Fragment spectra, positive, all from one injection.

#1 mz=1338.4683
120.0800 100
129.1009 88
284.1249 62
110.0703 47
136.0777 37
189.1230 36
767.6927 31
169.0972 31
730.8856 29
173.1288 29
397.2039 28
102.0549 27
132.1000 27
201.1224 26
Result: Small ions: 102.0549 C4H8NO2+. tR 413 s.

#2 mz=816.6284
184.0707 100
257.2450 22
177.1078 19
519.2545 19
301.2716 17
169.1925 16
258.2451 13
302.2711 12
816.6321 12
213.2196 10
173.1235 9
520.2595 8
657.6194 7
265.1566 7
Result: Not annotated. tR 692 s.

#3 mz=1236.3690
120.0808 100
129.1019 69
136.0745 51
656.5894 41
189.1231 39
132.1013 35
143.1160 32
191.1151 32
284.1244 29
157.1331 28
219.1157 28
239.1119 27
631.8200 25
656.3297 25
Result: No confident match or formula. tR 412 s.

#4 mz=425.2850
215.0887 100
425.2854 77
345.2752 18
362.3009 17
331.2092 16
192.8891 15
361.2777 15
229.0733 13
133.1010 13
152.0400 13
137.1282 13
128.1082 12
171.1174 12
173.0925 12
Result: Small ions: 171.1174 C13H15+, 133.1010 C10H13+, 128.1082 C7H14NO+. tR 468 s.

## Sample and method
Species: Homo sapiens
Acquired on: maXis
Preparation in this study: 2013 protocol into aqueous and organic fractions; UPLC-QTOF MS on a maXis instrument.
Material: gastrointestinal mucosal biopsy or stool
Method: aqueous extract, maXis
Title: Human dataset
Tags: Human, Gastrointestinal tract
